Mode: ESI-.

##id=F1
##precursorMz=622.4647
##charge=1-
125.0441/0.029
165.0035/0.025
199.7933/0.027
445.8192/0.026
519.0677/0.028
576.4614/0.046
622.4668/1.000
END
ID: Tentative composition C36H64NO7-. (p = 0.52). Elutes at 427 s. Energy setting: 35.
Peak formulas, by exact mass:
125.0441 C3H9O5-
165.0035 C4H5O7-
576.4614 C35H62NO5- loss of CH2O2
622.4668 C36H64NO7- precursor

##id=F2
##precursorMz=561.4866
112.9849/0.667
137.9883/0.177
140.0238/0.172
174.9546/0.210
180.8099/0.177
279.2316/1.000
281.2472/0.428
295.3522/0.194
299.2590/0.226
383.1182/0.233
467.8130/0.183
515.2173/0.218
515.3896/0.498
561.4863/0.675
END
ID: Likely 12-[(9Z,12Z)-octadeca-9,12-dienoyl]oxyoctadecanoic acid, CCCCCC=CCC=CCCCCCCCC(=O)OC(CCCCCC)CCCCCCCCCCC(=O)O or a close isomer (C36H66O4, [M-H]-). Some main peaks are unassigned, so the spectrum may be mixed. The spectrum may be mixed. Elutes at 425 s. Energy setting: 35.

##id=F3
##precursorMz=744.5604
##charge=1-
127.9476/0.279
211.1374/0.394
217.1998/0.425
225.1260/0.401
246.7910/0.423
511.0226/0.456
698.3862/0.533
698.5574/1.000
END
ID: Ion formula C41H78NO10-; adduct and structure open. This scan alone may not settle the call. Some main peaks are unassigned, so the spectrum may be mixed. Elutes at 414 s. Energy setting: 35.

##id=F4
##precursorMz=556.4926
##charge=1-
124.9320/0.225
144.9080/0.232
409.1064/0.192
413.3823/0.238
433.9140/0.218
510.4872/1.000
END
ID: Tentative composition C33H66NO5-. (p = 0.65). Elutes at 428 s. Energy setting: 35.
Peak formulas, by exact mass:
510.4872 C32H64NO3- loss of CH2O2

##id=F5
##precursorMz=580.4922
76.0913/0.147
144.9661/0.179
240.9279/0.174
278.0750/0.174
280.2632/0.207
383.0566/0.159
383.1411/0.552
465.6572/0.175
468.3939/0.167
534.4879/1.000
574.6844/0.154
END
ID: Tentative composition C35H66NO5-. Elutes at 425 s. Energy setting: 35.

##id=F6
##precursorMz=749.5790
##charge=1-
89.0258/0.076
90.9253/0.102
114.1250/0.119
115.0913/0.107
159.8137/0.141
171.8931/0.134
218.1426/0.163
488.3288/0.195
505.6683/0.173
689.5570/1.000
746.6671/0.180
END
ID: Tentative composition C40H82N2O8P-. (p = 0.59). Elutes at 418 s. Energy setting: 35.
Peak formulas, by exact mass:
689.5570 C38H78N2O6P- loss of C2H4O2

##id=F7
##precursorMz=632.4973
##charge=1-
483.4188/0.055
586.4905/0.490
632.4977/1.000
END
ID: Losses from the precursor: CH2O2 to 586.4905. Formula candidates: C37H66N3O5-, score 0.32. Elutes at 428 s. Energy setting: 35.

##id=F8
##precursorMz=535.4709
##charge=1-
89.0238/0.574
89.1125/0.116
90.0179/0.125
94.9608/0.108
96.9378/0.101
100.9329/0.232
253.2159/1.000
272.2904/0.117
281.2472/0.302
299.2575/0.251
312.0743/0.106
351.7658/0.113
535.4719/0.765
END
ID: Tentative composition C34H63O4-. This scan alone may not settle the call. (p = 0.73). Elutes at 414 s. Energy setting: 35.
Peak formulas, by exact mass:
89.0238 C3H5O3-
253.2159 C16H29O2-
281.2472 C18H33O2-
299.2575 C18H35O3-
535.4719 C34H63O4- precursor

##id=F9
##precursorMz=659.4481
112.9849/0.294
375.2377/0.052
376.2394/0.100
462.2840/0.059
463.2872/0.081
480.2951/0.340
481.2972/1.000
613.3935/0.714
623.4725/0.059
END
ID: Ion formula C37H64NaO8-; adduct and structure open. Another ion of the same compound would help confirm this. Some main peaks are unassigned, so the spectrum may be mixed. The spectrum may be mixed. Elutes at 429 s. Energy setting: 35.

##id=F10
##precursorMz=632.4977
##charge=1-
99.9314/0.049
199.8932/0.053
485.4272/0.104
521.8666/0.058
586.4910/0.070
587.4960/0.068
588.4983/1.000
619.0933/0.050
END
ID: Formula candidates: C37H66N3O5-, score 0.19. Elutes at 429 s. Energy setting: 35.

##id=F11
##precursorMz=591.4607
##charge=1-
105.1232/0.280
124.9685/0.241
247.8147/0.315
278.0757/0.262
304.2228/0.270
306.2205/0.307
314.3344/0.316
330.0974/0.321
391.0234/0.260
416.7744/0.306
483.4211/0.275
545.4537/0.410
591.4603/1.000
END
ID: Tentative composition C36H63O6-. Elutes at 427 s. Energy setting: 35.

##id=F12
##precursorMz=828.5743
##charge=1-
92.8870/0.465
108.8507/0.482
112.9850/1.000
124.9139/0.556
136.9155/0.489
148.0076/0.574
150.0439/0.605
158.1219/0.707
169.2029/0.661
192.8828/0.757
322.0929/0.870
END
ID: Tentative composition C45H83NO10P-. Some main peaks are unassigned, so the spectrum may be mixed. Elutes at 416 s. Energy setting: 35.

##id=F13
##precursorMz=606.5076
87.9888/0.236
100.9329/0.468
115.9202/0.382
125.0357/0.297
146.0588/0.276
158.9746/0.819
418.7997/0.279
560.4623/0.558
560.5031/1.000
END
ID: Ion formula C37H68NO5-; adduct and structure open. Some main peaks are unassigned, so the spectrum may be mixed. Elutes at 429 s. Energy setting: 35.

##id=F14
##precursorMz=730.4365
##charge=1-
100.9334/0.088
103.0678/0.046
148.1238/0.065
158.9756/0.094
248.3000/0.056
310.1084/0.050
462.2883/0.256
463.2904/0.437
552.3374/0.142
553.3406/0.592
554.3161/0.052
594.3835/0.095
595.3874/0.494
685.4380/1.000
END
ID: Formula candidates: C37H64NO13-, score 0.47. Elutes at 424 s. Energy setting: 35.

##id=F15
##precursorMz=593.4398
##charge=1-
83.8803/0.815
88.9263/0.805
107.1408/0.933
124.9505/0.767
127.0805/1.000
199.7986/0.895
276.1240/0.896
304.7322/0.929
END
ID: Tentative composition C35H61O7-. This scan alone may not settle the call. Some main peaks are unassigned, so the spectrum may be mixed. Elutes at 418 s. Energy setting: 35.

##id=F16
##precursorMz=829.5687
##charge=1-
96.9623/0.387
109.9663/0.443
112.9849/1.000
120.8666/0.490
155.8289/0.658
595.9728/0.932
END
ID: Tentative composition C42H83N2NaO10P-. Another ion of the same compound would help confirm this. Some main peaks are unassigned, so the spectrum may be mixed. Elutes at 423 s. Energy setting: 35.

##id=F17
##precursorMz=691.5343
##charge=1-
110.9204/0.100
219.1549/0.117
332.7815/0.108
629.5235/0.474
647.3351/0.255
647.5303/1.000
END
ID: Likely inorganic or metal-containing ion. (p = 0.80). Elutes at 430 s. Energy setting: 35.

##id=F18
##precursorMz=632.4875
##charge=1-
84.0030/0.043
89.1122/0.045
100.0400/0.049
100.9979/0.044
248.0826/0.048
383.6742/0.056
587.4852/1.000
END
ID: Ion formula C38H66NO6-; adduct and structure open. This scan alone may not settle the call. (p = 0.97). Elutes at 423 s. Energy setting: 35.
Peak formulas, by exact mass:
100.0400 C4H6NO2-

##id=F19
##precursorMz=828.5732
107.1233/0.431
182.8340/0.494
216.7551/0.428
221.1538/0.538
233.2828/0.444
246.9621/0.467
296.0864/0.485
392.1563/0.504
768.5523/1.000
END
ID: Tentative composition C45H83NO10P-. (p = 0.75). Elutes at 414 s. Energy setting: 35.
Peak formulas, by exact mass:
221.1538 C14H21O2-
246.9621 C7H4O8P-
768.5523 C43H79NO8P- loss of C2H4O2

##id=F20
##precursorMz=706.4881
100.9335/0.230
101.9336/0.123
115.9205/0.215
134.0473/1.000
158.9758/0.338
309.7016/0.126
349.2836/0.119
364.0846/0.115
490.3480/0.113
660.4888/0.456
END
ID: Tentative composition C41H64N5O5-. (p = 0.71). Elutes at 430 s. Energy setting: 35.
Possible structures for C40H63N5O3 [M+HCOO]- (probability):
adenosylhopane, CC(CCC1OC(n2cnc3c(N)ncnc32)C(O)C1O)C1CCC2(C)C1CCC1(C)C2CCC2C3(C)CCCC(C)(C)C3CCC21C: 0.32
CC(CCC1OC(n2cnc3c(N)ncnc32)C(O)C1O)C1CC2CCC3(C)C(CCC4C5(C)CCCC(C)(C)C5CCC43C)C2(C)C1: 0.03
not listed: 0.65
Peak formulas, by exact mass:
134.0473 C5H4N5-
490.3480 C29H48NO5-
660.4888 C40H62N5O3- loss of CH2O2

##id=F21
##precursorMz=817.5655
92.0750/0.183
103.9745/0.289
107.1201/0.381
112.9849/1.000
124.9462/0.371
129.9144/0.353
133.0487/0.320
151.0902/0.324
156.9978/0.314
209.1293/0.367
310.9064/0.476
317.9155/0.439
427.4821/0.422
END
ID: Tentative composition C41H83N2NaO10P-. Another ion of the same compound would help confirm this. Elutes at 414 s. Energy setting: 35.

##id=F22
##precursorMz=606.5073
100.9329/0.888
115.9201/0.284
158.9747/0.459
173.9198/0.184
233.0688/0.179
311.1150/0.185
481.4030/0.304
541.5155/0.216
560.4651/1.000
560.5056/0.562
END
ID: Tentative composition C37H68NO5-. Some main peaks are unassigned, so the spectrum may be mixed. The spectrum may be mixed. Elutes at 419 s. Energy setting: 35.

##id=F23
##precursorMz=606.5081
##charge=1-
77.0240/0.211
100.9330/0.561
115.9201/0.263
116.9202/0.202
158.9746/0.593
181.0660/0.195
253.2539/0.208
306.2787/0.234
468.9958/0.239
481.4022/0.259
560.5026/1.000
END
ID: Ion formula C37H68NO5-; adduct and structure open. Elutes at 426 s. Energy setting: 35.

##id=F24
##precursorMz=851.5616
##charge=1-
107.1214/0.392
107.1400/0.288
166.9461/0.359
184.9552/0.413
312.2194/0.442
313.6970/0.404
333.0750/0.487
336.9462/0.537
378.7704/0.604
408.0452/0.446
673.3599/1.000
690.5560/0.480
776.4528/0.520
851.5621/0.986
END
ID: Tentative composition C44H84O13P-. This scan alone may not settle the call. Some main peaks are unassigned, so the spectrum may be mixed. Elutes at 428 s. Energy setting: 35.

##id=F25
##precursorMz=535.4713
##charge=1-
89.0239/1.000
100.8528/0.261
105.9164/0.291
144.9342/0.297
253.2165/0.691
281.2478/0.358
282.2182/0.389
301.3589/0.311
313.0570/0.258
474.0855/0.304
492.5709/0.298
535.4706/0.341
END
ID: Tentative composition C34H63O4-. (p = 0.52) The spectrum may be mixed. Elutes at 417 s. Energy setting: 35.
Possible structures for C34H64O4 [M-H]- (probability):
2-[(Z)-hexadec-9-enoyl]oxyoctadecanoic acid, CCCCCCC=CCCCCCCCC(=O)OC(CCCCCCCCCCCCCCCC)C(=O)O: 0.13
3-[(Z)-octadec-9-enoyl]oxyhexadecanoic acid, CCCCCCCCC=CCCCCCCCC(=O)OC(CCCCCCCCCCCCC)CC(=O)O: 0.04
3-[(Z)-hexadec-9-enoyl]oxyoctadecanoic acid, CCCCCCC=CCCCCCCCC(=O)OC(CCCCCCCCCCCCCCC)CC(=O)O: 0.04
not listed: 0.79
Peak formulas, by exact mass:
89.0239 C3H5O3-
253.2165 C16H29O2-
281.2478 C18H33O2-
535.4706 C34H63O4- precursor

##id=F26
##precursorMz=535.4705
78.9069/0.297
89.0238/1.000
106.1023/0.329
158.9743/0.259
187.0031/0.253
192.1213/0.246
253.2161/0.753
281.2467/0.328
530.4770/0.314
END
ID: Tentative composition C34H63O4-. (p = 0.69). Elutes at 421 s. Energy setting: 35.
Peak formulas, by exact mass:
89.0238 C3H5O3-
253.2161 C16H29O2-
281.2467 C18H33O2-

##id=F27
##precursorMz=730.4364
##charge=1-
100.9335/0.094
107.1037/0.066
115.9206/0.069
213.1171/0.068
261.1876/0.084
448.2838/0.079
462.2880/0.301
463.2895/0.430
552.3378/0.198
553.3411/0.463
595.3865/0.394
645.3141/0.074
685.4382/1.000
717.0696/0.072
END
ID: Formula candidates: C37H64NO13-, score 0.50. Elutes at 415 s. Energy setting: 35.

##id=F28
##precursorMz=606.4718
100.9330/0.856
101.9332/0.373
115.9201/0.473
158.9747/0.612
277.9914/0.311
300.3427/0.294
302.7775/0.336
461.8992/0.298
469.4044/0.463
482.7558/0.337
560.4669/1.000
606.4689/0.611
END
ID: Ion formula C36H64NO6-; adduct and structure open. This scan alone may not settle the call. Some main peaks are unassigned, so the spectrum may be mixed. Elutes at 417 s. Energy setting: 35.

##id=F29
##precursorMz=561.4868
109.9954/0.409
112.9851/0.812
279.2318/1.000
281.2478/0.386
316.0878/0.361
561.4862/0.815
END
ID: Tentative composition C36H65O4-. The spectrum may be mixed. Elutes at 428 s. Energy setting: 35.

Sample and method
Sample origin: Homo sapiens
Acquired on: Obitrap ID-X Tribrid
Clinical group: deceased body donor
Material: tibial bone
Method: HILIC, negative ESI, metabolomics
Time: 834 days post-mortem
Decomposition stage: Skeletonised
Project: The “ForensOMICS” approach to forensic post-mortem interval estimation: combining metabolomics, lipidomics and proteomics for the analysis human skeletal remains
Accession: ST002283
